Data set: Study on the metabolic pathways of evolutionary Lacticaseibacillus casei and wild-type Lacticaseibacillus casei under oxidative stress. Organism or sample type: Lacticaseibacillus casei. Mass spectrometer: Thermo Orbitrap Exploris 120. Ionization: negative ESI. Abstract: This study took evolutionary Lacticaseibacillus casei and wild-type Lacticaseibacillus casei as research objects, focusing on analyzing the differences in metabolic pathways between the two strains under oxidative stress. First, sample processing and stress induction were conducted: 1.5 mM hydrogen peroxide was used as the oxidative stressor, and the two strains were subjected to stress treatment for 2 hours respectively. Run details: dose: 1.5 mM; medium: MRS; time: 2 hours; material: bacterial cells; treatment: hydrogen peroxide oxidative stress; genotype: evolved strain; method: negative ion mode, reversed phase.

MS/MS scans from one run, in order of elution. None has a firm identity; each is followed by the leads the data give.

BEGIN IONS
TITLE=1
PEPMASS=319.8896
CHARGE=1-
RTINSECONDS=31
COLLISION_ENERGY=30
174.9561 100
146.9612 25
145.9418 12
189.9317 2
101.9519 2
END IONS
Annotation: Reads as inorganic or metal-containing ion.

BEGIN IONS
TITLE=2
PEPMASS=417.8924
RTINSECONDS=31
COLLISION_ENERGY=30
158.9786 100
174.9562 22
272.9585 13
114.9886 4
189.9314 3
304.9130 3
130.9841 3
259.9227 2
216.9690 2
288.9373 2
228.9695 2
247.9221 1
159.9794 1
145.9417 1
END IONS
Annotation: Reads as inorganic or metal-containing ion.

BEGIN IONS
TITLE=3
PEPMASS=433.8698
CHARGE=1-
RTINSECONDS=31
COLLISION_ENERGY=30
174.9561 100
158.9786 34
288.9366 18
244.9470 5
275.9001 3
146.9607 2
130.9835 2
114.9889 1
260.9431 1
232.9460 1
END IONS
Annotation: Reads as inorganic or metal-containing ion.

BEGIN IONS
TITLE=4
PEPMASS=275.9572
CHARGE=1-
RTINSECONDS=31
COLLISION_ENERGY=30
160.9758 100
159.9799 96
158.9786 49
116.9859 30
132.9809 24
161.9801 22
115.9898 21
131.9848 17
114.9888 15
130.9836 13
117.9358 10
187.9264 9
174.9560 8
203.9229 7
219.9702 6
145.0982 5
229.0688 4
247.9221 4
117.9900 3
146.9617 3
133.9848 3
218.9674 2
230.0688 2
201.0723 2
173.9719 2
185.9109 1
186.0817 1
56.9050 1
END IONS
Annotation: Reads as inorganic or metal-containing ion.

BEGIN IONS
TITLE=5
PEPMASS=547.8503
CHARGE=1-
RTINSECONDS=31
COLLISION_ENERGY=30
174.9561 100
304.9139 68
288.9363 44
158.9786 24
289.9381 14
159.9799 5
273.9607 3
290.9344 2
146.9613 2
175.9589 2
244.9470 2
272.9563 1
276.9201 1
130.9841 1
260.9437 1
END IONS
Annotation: Reads as inorganic or metal-containing ion.

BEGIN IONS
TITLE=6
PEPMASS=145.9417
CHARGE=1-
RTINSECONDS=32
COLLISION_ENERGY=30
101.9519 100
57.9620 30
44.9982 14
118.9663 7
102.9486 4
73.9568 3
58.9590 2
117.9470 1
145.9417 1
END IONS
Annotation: Reads as inorganic or metal-containing ion.

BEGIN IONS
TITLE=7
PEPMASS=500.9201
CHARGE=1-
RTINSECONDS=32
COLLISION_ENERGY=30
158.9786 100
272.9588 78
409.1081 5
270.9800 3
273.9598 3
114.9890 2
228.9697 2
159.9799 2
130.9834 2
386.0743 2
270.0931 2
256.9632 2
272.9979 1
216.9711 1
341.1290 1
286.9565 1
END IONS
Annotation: Reads as inorganic or metal-containing ion.

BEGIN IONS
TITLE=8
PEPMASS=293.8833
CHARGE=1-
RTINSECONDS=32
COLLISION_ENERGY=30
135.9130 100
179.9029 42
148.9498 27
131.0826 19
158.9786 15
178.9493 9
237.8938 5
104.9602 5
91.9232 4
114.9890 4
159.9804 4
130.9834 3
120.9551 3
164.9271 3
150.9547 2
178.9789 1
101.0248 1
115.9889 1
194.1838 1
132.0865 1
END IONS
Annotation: Reads as inorganic or metal-containing ion.

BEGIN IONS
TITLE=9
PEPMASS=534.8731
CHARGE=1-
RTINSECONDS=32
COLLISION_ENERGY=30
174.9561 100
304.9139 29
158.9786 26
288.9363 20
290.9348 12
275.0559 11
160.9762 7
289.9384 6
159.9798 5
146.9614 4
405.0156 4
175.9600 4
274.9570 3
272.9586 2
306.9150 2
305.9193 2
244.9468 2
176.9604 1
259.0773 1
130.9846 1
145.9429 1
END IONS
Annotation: Reads as inorganic or metal-containing ion.

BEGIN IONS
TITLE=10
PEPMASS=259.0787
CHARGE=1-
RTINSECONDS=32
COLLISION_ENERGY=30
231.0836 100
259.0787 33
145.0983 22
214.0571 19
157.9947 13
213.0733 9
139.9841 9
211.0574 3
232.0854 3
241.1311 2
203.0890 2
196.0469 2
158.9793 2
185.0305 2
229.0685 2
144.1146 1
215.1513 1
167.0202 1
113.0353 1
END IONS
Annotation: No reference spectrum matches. Formula: undetermined. Neutral losses: CO to 231.0836, CH3NO to 214.0571.

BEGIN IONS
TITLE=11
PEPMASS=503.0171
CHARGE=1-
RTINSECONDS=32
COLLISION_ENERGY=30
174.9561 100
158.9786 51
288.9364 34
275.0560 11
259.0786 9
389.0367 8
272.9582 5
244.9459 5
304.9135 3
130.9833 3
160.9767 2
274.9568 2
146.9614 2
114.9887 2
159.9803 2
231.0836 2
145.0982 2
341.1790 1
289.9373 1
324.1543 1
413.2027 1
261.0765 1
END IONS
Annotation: Reads as inorganic or metal-containing ion.

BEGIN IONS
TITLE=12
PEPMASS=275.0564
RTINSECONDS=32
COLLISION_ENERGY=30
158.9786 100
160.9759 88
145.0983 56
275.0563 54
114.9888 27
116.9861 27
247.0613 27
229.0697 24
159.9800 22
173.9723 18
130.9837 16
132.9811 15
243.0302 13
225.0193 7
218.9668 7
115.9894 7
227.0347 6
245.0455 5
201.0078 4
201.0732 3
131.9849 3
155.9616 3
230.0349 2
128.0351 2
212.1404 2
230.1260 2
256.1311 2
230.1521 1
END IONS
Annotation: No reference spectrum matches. Formula: undetermined. The spectrum may be mixed.

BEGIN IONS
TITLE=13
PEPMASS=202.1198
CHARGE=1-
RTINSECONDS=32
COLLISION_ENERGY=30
202.1197 100 precursor
158.1299 68 C7H16N3O- loss of CO2
145.0983 58 C6H13N2O2- loss of C2H3NO
156.9993 15
73.0406 10 C2H5N2O-
74.0247 9 C2H4NO2-
129.0042 3
131.0824 3 C5H11N2O2- loss of C3H5NO
114.9385 3
58.0298 3
141.1032 2
155.9793 2
97.0770 1
99.0927 1
54.0847 1
184.1100 1
85.0055 1
78.1022 1
113.0083 1
END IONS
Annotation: Likely GK dipeptide, NCCCCC(NC(=O)CN)C(=O)O or a close isomer (C8H17N3O3, [M-H]-). Likely class: Carboxylic acids and derivatives.
Chance of each structure for C8H17N3O3 [M-H]-: 70% GK dipeptide, NCCCCC(NC(=O)CN)C(=O)O; 3% N(6)-glycyl-lysine, NCC(=O)NCCCCC(N)C(=O)O; 27% not listed

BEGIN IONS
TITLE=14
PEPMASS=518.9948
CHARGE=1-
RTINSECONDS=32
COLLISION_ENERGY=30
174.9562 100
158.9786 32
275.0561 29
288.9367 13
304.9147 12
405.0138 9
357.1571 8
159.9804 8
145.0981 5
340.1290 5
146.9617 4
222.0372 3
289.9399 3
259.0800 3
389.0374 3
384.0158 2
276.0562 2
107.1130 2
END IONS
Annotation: Reads as inorganic or metal-containing ion.

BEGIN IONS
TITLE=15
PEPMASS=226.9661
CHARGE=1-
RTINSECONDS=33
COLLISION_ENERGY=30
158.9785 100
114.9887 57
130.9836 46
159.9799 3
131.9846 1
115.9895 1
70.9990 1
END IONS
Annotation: Reads as inorganic or metal-containing ion.
